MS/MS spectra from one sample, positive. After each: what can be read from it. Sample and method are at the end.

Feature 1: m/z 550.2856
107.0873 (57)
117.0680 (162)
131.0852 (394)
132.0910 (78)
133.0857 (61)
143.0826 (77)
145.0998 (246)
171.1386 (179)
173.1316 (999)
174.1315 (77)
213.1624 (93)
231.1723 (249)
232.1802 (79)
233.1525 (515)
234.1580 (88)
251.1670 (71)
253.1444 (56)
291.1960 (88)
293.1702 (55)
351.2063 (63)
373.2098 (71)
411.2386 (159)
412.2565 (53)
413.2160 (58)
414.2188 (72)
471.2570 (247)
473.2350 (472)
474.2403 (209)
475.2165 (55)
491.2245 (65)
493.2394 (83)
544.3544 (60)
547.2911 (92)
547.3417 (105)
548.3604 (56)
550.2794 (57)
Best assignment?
Ion formula probably C25H44NO12+. A better scan would help confirm this. Estimated probability 0.90. RT 5.1 min.
Peak assignments: 131.0852: C10H11+; 133.0857: C6H13O3+; 171.1386: C10H19O2+; 173.1316: C13H17+; 213.1624: C16H21+; 233.1525: C15H21O2+; 253.1444: C14H21O4+; 291.1960: C18H27O3+; 411.2386: C22H35O7+ (loss of C3H9NO5); 413.2160: C21H33O8+ (loss of C4H11NO4); 471.2570: C24H39O9+ (loss of CH5NO3); 473.2350: C23H37O10+ (loss of C2H7NO2); 475.2165: C22H35O11+ (loss of C3H9NO); 550.2794: C25H44NO12+ (precursor)

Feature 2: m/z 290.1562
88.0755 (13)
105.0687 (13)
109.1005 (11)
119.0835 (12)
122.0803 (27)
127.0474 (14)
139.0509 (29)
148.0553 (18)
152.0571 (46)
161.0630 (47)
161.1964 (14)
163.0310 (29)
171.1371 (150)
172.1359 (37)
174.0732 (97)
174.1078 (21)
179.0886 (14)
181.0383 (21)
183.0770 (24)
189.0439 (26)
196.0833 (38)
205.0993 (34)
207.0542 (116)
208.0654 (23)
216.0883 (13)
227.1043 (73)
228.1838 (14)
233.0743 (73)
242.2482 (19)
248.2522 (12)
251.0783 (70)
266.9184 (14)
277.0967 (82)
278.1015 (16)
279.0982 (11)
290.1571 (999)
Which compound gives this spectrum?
Low-mass fragments fit 122.0803 C4H12NO3+, 109.1005 C8H13+, 88.0755 C4H10NO+. No confident formula. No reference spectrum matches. RT 5.0 min.

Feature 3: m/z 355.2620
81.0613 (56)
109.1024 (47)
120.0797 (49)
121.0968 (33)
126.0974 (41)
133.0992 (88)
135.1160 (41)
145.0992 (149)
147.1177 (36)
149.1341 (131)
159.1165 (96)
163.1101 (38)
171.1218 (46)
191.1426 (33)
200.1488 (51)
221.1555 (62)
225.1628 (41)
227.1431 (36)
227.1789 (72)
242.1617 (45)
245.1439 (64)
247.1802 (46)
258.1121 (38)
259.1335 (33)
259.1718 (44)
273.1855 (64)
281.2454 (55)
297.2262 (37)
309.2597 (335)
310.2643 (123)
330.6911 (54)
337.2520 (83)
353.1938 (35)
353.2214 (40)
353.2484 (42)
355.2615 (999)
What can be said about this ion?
Losses from the precursor: H2O to 337.2520. Low-mass fragments fit 159.1165 C12H15+, 135.1160 C10H15+, 121.0968 C4H13N2O2+, 120.0797 C8H10N+. No confident formula. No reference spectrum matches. RT 5.1 min.

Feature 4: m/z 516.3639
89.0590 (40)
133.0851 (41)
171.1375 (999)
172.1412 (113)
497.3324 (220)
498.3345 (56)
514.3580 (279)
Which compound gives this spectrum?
Formula candidates: C26H50N3O7+ (53% of fragment height). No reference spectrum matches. RT 5.0 min.

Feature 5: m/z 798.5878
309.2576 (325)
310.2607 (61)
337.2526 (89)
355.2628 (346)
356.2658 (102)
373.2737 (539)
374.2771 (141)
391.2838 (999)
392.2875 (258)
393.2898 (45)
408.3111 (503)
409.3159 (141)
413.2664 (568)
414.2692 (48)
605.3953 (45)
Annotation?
Ion formula probably C48H80NO8+. Another ion of the same compound would help confirm this. Estimated probability 0.89. RT 5.0 min.
Peak assignments: 309.2576: C23H33+; 337.2526: C24H33O+; 355.2628: C24H35O2+; 373.2737: C24H37O3+; 391.2838: C24H39O4+; 408.3111: C24H42NO4+; 413.2664: C26H37O4+

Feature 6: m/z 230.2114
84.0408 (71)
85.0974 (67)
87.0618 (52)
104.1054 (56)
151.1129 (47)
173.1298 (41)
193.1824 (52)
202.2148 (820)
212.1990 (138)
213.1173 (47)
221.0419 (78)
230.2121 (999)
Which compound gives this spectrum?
Ion formula C13H28NO2+; adduct and structure open. A better scan would help confirm this. RT 5.1 min.

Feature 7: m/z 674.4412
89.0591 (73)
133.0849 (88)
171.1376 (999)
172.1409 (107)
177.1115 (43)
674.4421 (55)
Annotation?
Low-mass fragments fit 89.0591 C4H9O2+. Formula candidates: C35H65NO9P+ (88% of fragment height). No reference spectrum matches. RT 5.0 min.

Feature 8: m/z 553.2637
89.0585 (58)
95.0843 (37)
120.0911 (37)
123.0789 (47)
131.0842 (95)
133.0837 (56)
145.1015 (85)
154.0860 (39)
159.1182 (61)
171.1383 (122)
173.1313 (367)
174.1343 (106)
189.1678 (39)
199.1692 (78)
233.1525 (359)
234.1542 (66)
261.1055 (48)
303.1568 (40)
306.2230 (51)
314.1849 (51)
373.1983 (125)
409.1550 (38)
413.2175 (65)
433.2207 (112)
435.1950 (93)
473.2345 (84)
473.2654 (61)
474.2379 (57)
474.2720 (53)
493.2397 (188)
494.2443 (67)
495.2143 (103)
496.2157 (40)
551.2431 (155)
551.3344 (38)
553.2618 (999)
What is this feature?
Likely formula C26H42O11 ([M+Na]+, ion C26H42NaO11+). Estimated probability 0.79. RT 5.1 min.
Peak assignments: 89.0585: C4H9O2+; 95.0843: C7H11+; 131.0842: C10H11+; 145.1015: C11H13+; 171.1383: C10H19O2+; 173.1313: C13H17+; 199.1692: C12H23O2+; 233.1525: C15H21O2+; 314.1849: C18H27NaO3+•; 373.1983: C20H30NaO5+ (loss of C6H12O6); 413.2175: C21H33O8+ (loss of C5H9NaO3); 493.2397: C24H38NaO9+ (loss of C2H4O2); 553.2618: C26H42NaO11+ (precursor)

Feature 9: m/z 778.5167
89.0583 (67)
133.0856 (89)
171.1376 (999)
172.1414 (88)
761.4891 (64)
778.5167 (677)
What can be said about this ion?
[M+NH4]+ of C36H72O16, probably CCCCCCCC(=O)OCCOCCOCCOCCOCCOCCOCCOCCOCCOCCOCCOCCOCCOCCO. Class: Fatty Acyls. Estimated probability 0.72. RT 5.0 min.
Peak assignments: 133.0856: C6H13O3+ from *CCOCCOCCO; 171.1376: C10H19O2+ from *CCOC(=O)CCCCCCC; 761.4891: C36H73O16+ (loss of NH3); 778.5167: C36H76NO16+ (precursor)
Candidates for C36H72O16 [M+NH4]+, with the chance of each: 72% CCCCCCCC(=O)OCCOCCOCCOCCOCCOCCOCCOCCOCCOCCOCCOCCOCCOCCO; 4% CCCCC(CC)C(=O)OCCOCCOCCOCCOCCOCCOCCOCCOCCOCCOCCOCCOCCOCCO; 24% none of these

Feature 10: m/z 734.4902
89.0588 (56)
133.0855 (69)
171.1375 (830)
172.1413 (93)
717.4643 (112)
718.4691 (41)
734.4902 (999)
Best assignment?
[M+NH4]+ of C34H68O15, probably CCCCCCCC(=O)OCCOCCOCCOCCOCCOCCOCCOCCOCCOCCOCCOCCOCCO. Class: Fatty Acyls. Estimated probability 0.74. RT 5.0 min.
Peak assignments: 89.0588: C4H9O2+ from *CCOCCO; 133.0855: C6H13O3+ from *CCOCCOCCO; 171.1375: C10H19O2+ from *CCOC(=O)CCCCCCC; 717.4643: C34H69O15+ (loss of NH3); 734.4902: C34H72NO15+ (precursor)
Candidates for C34H68O15 [M+NH4]+, with the chance of each: 74% CCCCCCCC(=O)OCCOCCOCCOCCOCCOCCOCCOCCOCCOCCOCCOCCOCCO; 4% CCCCC(CC)C(=O)OCCOCCOCCOCCOCCOCCOCCOCCOCCOCCOCCOCCOCCO; 22% none of these

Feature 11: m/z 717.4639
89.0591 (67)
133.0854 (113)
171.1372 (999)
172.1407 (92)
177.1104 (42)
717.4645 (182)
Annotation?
[M+H]+ of C34H68O15, probably CCCCCCCC(=O)OCCOCCOCCOCCOCCOCCOCCOCCOCCOCCOCCOCCOCCO. Class: Fatty Acyls. Estimated probability 0.75. RT 5.0 min.
Peak assignments: 89.0591: C4H9O2+ from *CCOCCO; 133.0854: C6H13O3+ from *CCOCCOCCO; 171.1372: C10H19O2+ from *CCOC(=O)CCCCCCC; 717.4645: C34H69O15+ (precursor)
Candidates for C34H68O15 [M+H]+, with the chance of each: 75% CCCCCCCC(=O)OCCOCCOCCOCCOCCOCCOCCOCCOCCOCCOCCOCCOCCO; 25% none of these

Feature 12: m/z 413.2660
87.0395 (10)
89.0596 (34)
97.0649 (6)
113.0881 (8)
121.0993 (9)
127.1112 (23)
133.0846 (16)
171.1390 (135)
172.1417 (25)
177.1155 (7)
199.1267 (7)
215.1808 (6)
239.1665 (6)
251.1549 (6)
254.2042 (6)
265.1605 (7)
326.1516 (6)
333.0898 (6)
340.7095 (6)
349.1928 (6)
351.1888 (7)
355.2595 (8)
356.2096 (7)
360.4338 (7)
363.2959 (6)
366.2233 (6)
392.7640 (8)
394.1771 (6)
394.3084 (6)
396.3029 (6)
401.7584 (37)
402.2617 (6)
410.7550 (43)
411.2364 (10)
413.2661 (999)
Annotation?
Ion formula C24H38NaO4+; adduct and structure open. Another ion of the same compound would help confirm this. RT 5.1 min.

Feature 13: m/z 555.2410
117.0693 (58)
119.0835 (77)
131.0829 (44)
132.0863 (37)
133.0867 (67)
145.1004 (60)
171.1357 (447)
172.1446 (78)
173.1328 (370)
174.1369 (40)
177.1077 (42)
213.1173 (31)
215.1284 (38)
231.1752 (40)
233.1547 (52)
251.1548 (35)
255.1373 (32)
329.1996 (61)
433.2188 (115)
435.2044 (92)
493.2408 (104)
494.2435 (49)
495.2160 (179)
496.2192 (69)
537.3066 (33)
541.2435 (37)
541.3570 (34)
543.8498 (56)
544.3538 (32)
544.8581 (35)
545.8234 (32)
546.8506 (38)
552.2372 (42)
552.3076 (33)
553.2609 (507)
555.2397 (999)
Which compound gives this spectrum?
Ion formula probably C25H40NaO12+. Another ion of the same compound would help confirm this. RT 5.1 min.

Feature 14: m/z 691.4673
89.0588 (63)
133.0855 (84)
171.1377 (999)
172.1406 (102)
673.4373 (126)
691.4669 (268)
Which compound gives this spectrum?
Tentatively CCCCCCCC(=O)OCCOCCOCCOCCOCCOCCOCCOCCOCCOCCOCCOCCO (C32H64O14, [M+NH4]+). Class: Fatty Acyls. What was isolated is the M+1 isotope of that ion. Estimated probability 0.70. RT 5.0 min.

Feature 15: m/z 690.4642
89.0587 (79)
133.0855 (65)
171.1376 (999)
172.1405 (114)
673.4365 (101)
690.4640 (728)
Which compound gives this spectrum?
[M+NH4]+ of C32H64O14, probably CCCCCCCC(=O)OCCOCCOCCOCCOCCOCCOCCOCCOCCOCCOCCOCCO. Class: Fatty Acyls. Estimated probability 0.78. RT 5.0 min.
Peak assignments: 89.0587: C4H9O2+ from *CCOCCO; 133.0855: C6H13O3+ from *CCOCCOCCO; 171.1376: C10H19O2+ from *CCOC(=O)CCCCCCC; 673.4365: C32H65O14+ (loss of NH3); 690.4640: C32H68NO14+ (precursor)
Candidates for C32H64O14 [M+NH4]+, with the chance of each: 78% CCCCCCCC(=O)OCCOCCOCCOCCOCCOCCOCCOCCOCCOCCOCCOCCO; 22% none of these

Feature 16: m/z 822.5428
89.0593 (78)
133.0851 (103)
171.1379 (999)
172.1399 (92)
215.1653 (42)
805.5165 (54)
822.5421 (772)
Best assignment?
[M+NH4]+ of C38H76O17, probably CCCCCCCC(=O)OCCOCCOCCOCCOCCOCCOCCOCCOCCOCCOCCOCCOCCOCCOCCO. Class: Fatty Acyls. Estimated probability 0.73. RT 5.1 min.
Peak assignments: 89.0593: C4H9O2+ from *CCOCCO; 133.0851: C6H13O3+ from *CCOCCOCCO; 171.1379: C10H19O2+ from *CCOC(=O)CCCCCCC; 805.5165: C38H77O17+ (loss of NH3); 822.5421: C38H80NO17+ (precursor)
Candidates for C38H76O17 [M+NH4]+, with the chance of each: 73% CCCCCCCC(=O)OCCOCCOCCOCCOCCOCCOCCOCCOCCOCCOCCOCCOCCOCCOCCO; 4% CCCCC(CC)C(=O)OCCOCCOCCOCCOCCOCCOCCOCCOCCOCCOCCOCCOCCOCCOCCO; 23% none of these

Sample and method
Organism or sample type: Homo sapiens
Acquired on: maXis
Study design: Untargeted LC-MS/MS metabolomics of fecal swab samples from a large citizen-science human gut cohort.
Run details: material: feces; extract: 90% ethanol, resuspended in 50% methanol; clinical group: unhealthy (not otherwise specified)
Project: AmericanGut3K dataset
Keywords: Fecal
